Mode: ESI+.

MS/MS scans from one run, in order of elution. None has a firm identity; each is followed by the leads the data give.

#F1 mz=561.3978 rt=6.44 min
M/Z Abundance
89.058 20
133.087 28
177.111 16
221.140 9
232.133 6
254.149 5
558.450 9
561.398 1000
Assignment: Best ion formula, uncertain: C28H58NaO9+. A better scan would help confirm this.

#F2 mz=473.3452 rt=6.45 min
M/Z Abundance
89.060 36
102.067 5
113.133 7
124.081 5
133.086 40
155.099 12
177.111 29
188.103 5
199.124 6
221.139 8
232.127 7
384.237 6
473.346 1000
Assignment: Tentatively Hexaethylene glycol monododecyl ether, CCCCCCCCCCCCOCCOCCOCCOCCOCCOCCO or a related isomer (C24H50O7, [M+Na]+).
Ranked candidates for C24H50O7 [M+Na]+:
Hexaethylene glycol monododecyl ether, CCCCCCCCCCCCOCCOCCOCCOCCOCCOCCO 0.66
something else 0.34
Assigned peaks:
473.346 C24H50NaO7+ precursor
113.133 C8H17+

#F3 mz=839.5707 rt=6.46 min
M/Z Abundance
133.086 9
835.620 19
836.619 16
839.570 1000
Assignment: Best ion formula, uncertain: C41H84NaO15+. This ion alone may not settle the call.

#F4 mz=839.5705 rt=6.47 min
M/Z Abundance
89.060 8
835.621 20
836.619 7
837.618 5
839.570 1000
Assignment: Best ion formula, uncertain: C41H84NaO15+. This ion alone may not settle the call.

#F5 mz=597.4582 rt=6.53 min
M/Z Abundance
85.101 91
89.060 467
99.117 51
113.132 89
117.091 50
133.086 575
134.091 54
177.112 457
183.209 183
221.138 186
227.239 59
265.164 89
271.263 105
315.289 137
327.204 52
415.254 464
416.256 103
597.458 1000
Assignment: Likely formula C31H64O10 ([M+H]+, ion C31H65O10+). Likely class: Organooxygen compounds.
Ranked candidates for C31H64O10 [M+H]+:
CCCCCCCCCCCCCOCCOCCOCCOCCOCCOCCOCCOCCOCCO 0.35
CCCCCCCCCCC(C)COCCOCCOCCOCCOCCOCCOCCOCCOCCO 0.04
CC(C)CCCCCCCCCCOCCOCCOCCOCCOCCOCCOCCOCCOCCO 0.04
CCCCCCCC(CCCCC)OCCOCCOCCOCCOCCOCCOCCOCCOCCO 0.03
something else 0.54
Assigned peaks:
597.458 C31H65O10+ precursor
415.254 C18H39O10+
315.289 C19H39O3+
271.263 C17H35O2+
265.164 C12H25O6+
221.138 C10H21O5+
183.209 C13H27+
177.112 C8H17O4+
133.086 C6H13O3+
117.091 C6H13O2+
113.132 C8H17+
99.117 C7H15+
89.060 C4H9O2+
85.101 C6H13+

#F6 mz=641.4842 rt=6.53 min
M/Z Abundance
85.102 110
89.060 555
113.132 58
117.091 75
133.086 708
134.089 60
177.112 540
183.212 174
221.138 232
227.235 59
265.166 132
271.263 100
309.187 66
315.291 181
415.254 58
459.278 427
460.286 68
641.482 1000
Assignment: Tentatively C13-Alcohol-10-ethoxylate, CCCCCCCCCCCCCOCCOCCOCCOCCOCCOCCOCCOCCOCCOCCO or a related isomer (C33H68O11, [M+H]+). Likely class: Organooxygen compounds.
Ranked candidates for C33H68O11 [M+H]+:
C13-Alcohol-10-ethoxylate, CCCCCCCCCCCCCOCCOCCOCCOCCOCCOCCOCCOCCOCCOCCO 0.34
CC(C)CCCCCCCCCCOCCOCCOCCOCCOCCOCCOCCOCCOCCOCCO 0.03
something else 0.63
Assigned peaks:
641.482 C33H69O11+ precursor
459.278 C20H43O11+
415.254 C18H39O10+
271.263 C17H35O2+
221.138 C10H21O5+
177.112 C8H17O4+
133.086 C6H13O3+
117.091 C6H13O2+
113.132 C8H17+
89.060 C4H9O2+
85.102 C6H13+

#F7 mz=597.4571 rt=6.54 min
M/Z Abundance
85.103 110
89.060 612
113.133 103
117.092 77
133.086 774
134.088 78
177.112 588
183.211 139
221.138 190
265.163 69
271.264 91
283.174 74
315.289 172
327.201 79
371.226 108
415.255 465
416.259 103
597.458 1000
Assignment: Likely formula C31H64O10 ([M+H]+, ion C31H65O10+). Likely class: Organooxygen compounds.
Ranked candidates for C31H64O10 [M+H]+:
CCCCCCCCCCCCCOCCOCCOCCOCCOCCOCCOCCOCCOCCO 0.35
CCCCCCCCCCC(C)COCCOCCOCCOCCOCCOCCOCCOCCOCCO 0.04
CC(C)CCCCCCCCCCOCCOCCOCCOCCOCCOCCOCCOCCOCCO 0.04
CCCCCCCC(CCCCC)OCCOCCOCCOCCOCCOCCOCCOCCOCCO 0.03
something else 0.54
Assigned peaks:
597.458 C31H65O10+ precursor
371.226 C16H35O9+
327.201 C14H31O8+
315.289 C19H39O3+
283.174 C12H27O7+
265.163 C12H25O6+
221.138 C10H21O5+
183.211 C13H27+
177.112 C8H17O4+
133.086 C6H13O3+
113.133 C8H17+
89.060 C4H9O2+

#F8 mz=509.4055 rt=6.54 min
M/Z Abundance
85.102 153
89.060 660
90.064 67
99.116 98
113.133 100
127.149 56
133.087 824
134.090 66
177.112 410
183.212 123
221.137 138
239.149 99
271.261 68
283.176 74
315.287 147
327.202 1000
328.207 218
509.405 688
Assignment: Best ion formula, uncertain: C27H57O8+. A better scan would help confirm this.
Assigned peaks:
509.405 C27H57O8+ precursor
327.202 C14H31O8+
239.149 C10H23O6+
113.133 C8H17+
99.116 C7H15+

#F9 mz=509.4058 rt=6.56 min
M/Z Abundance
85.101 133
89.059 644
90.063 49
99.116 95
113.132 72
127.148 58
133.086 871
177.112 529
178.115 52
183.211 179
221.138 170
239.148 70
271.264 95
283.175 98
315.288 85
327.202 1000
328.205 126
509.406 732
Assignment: Likely formula C27H56O8 ([M+H]+, ion C27H57O8+).
Ranked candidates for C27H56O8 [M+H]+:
CCCCCCCCCCCCCOCCOCCOCCOCCOCCOCCOCCO 0.27
CC(C)CCCCCCCCCCOCCOCCOCCOCCOCCOCCOCCO 0.11
something else 0.62
Assigned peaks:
509.406 C27H57O8+ precursor
327.202 C14H31O8+
315.288 C19H39O3+
283.175 C12H27O7+
271.264 C17H35O2+
239.148 C10H23O6+
183.211 C13H27+
127.148 C9H19+
113.132 C8H17+
99.116 C7H15+
85.101 C6H13+

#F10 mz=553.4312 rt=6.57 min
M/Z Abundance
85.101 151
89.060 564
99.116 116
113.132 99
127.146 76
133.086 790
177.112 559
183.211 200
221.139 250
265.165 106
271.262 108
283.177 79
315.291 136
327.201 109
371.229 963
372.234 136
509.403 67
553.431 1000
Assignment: Likely formula C29H60O9 ([M+H]+, ion C29H61O9+). Likely class: Organooxygen compounds.
Ranked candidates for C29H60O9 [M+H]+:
CCCCCCCCCCCCCOCCOCCOCCOCCOCCOCCOCCOCCO 0.36
CC(C)CCCCCCCCCCOCCOCCOCCOCCOCCOCCOCCOCCO 0.05
something else 0.59
Assigned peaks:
553.431 C29H61O9+ precursor
509.403 C27H57O8+ loss of C2H4O
327.201 C14H31O8+
271.262 C17H35O2+
265.165 C12H25O6+
221.139 C10H21O5+
177.112 C8H17O4+
133.086 C6H13O3+
113.132 C8H17+
99.116 C7H15+
89.060 C4H9O2+
85.101 C6H13+

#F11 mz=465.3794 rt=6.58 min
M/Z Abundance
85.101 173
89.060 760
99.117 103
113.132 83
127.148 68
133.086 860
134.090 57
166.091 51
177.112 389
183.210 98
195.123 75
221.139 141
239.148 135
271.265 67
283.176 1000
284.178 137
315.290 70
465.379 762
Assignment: Likely formula C25H52O7 ([M+H]+, ion C25H53O7+).
Ranked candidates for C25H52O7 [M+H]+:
CCCCCCCCCCCCCOCCOCCOCCOCCOCCOCCO 0.34
CC(C)CCCCCCCCCCOCCOCCOCCOCCOCCOCCO 0.13
something else 0.53
Assigned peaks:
465.379 C25H53O7+ precursor
239.148 C10H23O6+
195.123 C8H19O5+
183.210 C13H27+
127.148 C9H19+
113.132 C8H17+
99.117 C7H15+
85.101 C6H13+

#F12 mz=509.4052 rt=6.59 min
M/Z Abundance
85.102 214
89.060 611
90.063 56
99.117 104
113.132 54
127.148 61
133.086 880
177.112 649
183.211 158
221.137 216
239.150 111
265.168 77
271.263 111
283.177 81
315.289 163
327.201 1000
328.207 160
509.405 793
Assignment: Likely formula C27H56O8 ([M+H]+, ion C27H57O8+).
Ranked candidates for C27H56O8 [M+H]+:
CCCCCCCCCCCCCOCCOCCOCCOCCOCCOCCOCCO 0.27
CC(C)CCCCCCCCCCOCCOCCOCCOCCOCCOCCOCCO 0.11
something else 0.62
Assigned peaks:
509.405 C27H57O8+ precursor
327.201 C14H31O8+
315.289 C19H39O3+
271.263 C17H35O2+
183.211 C13H27+
127.148 C9H19+
113.132 C8H17+
99.117 C7H15+
85.102 C6H13+

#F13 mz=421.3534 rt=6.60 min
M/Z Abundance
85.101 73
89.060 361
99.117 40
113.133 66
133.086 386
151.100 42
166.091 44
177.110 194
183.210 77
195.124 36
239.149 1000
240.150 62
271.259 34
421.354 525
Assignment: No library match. Tentative formulas, best first: C23H49O6+ 0.31. Fragments with one fitting formula: 133.086 C6H13O3+, 113.133 C8H17+, 89.060 C4H9O2+, 85.101 C6H13+. Possible markers: 133.086 (polyethylene glycol unit), 89.060 (polyethylene glycol unit).

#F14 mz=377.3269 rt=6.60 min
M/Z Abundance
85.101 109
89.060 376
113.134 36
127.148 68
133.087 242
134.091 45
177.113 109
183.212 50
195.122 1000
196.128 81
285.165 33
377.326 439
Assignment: Likely formula C21H44O5 ([M+H]+, ion C21H45O5+). A better scan would help confirm this.
Ranked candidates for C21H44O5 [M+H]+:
2-[2-[2-(2-tridecoxyethoxy)ethoxy]ethoxy]ethanol, CCCCCCCCCCCCCOCCOCCOCCOCCO 0.28
1-[2-[2-[2-(2-pentoxyethoxy)ethoxy]ethoxy]ethoxy]octane, CCCCCCCCOCCOCCOCCOCCOCCCCC 0.03
1-[2-[2-[2-(2-hexoxyethoxy)ethoxy]ethoxy]ethoxy]heptane, CCCCCCCOCCOCCOCCOCCOCCCCCC 0.03
something else 0.66
Assigned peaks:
377.326 C21H45O5+ precursor
195.122 C8H19O5+
127.148 C9H19+
85.101 C6H13+

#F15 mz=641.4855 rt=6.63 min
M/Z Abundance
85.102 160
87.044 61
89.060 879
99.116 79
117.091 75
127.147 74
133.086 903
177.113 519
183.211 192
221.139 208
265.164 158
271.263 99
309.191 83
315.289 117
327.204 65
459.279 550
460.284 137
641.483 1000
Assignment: Tentatively C13-Alcohol-10-ethoxylate, CCCCCCCCCCCCCOCCOCCOCCOCCOCCOCCOCCOCCOCCOCCO or a related isomer (C33H68O11, [M+H]+). Likely class: Organooxygen compounds.
Ranked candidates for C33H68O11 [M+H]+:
C13-Alcohol-10-ethoxylate, CCCCCCCCCCCCCOCCOCCOCCOCCOCCOCCOCCOCCOCCOCCO 0.34
CC(C)CCCCCCCCCCOCCOCCOCCOCCOCCOCCOCCOCCOCCOCCO 0.03
something else 0.63
Assigned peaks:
641.483 C33H69O11+ precursor
459.279 C20H43O11+
315.289 C19H39O3+
309.191 C14H29O7+
271.263 C17H35O2+
265.164 C12H25O6+
183.211 C13H27+
133.086 C6H13O3+
117.091 C6H13O2+
99.116 C7H15+
89.060 C4H9O2+
87.044 C4H7O2+
85.102 C6H13+
